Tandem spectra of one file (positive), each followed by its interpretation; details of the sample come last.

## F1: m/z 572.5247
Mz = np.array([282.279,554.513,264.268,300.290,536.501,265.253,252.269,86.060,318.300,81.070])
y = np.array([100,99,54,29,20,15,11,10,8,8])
ann = ["C18H36NO+","C34H68NO4+ (H2O lost)","C18H34N+","C18H38NO2+","","C18H33O+","C17H34N+","C4H8NO+","C18H40NO3+","C6H9+"]
Annotation: Tentatively the lipid Cer 34:0;O4 (C34H69NO5, [M+H]+). Estimated probability 0.50. It comes off at 10.5 min.

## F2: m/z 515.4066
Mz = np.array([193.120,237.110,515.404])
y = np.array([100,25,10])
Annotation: Tentative formulas, best first: C31H56NaO4+ (score 0.15, explains 73%). It comes off at 10.2 min.

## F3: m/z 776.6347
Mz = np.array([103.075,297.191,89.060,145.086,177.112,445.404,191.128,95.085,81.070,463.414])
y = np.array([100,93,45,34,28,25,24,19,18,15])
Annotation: Fragments with one fitting formula: 145.086 C7H13O3+, 103.075 C5H11O2+, 95.085 C7H11+, 89.060 C4H9O2+, 81.070 C6H9+. Often a marker: 89.060 (polyethylene glycol unit); isomers are possible. It comes off at 10.7 min.

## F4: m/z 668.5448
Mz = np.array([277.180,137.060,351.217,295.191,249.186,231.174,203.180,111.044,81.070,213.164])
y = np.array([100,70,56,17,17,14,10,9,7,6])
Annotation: Tentative formulas, best first: C39H74NO7+ (score 0.82, explains 95%). Top candidate: [M+H]+ of C39H73NO7. Assuming C39H74NO7+: fragment formulas: 351.217 C20H31O5+, 295.191 C17H27O4+, 277.180 C17H25O3+, 249.186 C16H25O2+, 231.174 C16H23O+, 213.164 C16H21+, 203.180 C15H23+, 137.060 C8H9O2+, 111.044 C6H7O2+, 81.070 C6H9+. It comes off at 11.0 min.

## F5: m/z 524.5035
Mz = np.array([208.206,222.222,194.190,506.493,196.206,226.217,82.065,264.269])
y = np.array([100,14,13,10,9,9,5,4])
ann = ["C14H26N+","C15H28N+","C13H24N+","C33H64NO2+ (H2O lost)","C13H26N+","C14H28NO+","C5H8N+","C18H34N+"]
Annotation: Tentatively the lipid Cer 33:1;O2 (C33H65NO3, [M+H]+). Estimated probability 0.66. It comes off at 11.1 min.

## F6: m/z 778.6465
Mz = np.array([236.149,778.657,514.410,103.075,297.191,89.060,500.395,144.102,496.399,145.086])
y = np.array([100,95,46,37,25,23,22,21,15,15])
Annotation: Fragments with one fitting formula: 145.086 C7H13O3+, 144.102 C7H14NO2+, 103.075 C5H11O2+, 89.060 C4H9O2+. Often a marker: 89.060 (polyethylene glycol unit); isomers are possible. It comes off at 10.8 min.

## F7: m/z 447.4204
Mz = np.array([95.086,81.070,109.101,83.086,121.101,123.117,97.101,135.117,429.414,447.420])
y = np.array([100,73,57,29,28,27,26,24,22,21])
ann = ["C7H11+","C6H9+","C8H13+","C6H11+","","C9H15+","C7H13+","C10H15+","","C30H55O2+ (precursor)"]
Annotation: Ion C30H55O2+, likely [M+H]+ of C30H54O2; structure open. Class: Prenol lipids. Estimated probability 0.77. It comes off at 10.1 min.
Candidates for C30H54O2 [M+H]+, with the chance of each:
- 11% CC(=CCCC1C(C)(O)CCC2C(C)(C)CCCC21C)CCC1C(C)(C)CCCC1(C)O
- 5% CC1(C)CCCC2(C)C1CCC(C)(O)C2CCC1C(C)(O)CCC2C(C)(C)CCCC21C
- 84% other

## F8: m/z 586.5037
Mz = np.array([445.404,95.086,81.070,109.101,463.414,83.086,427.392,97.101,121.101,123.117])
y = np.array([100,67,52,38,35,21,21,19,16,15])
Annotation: Fragments with one fitting formula: 123.117 C9H15+, 109.101 C8H13+, 97.101 C7H13+, 95.086 C7H11+, 83.086 C6H11+, 81.070 C6H9+. Tentative formulas, best first: C34H68NO6+ (score 0.31, explains 75%). It comes off at 10.1 min.

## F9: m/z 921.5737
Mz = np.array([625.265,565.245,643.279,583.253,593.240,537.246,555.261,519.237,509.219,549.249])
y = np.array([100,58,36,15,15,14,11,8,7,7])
ann = ["C35H37N4O7+","C33H33N4O5+","","C33H35N4O6+","C34H33N4O6+","","C32H35N4O5+","","",""]
Annotation: Best ion formula, uncertain: C55H77N4O8+. Estimated probability 0.57. It comes off at 10.8 min.

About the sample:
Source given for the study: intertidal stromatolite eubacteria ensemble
Mass spectrometer: Q Exactive
Preparation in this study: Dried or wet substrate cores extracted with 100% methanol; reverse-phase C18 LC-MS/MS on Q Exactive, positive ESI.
Setting: Middle of pool
Time: day 2
Material: stromatolite substrate core
Core depth: middle
Method: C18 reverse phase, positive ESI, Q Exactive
Extract: methanol (100%)
Data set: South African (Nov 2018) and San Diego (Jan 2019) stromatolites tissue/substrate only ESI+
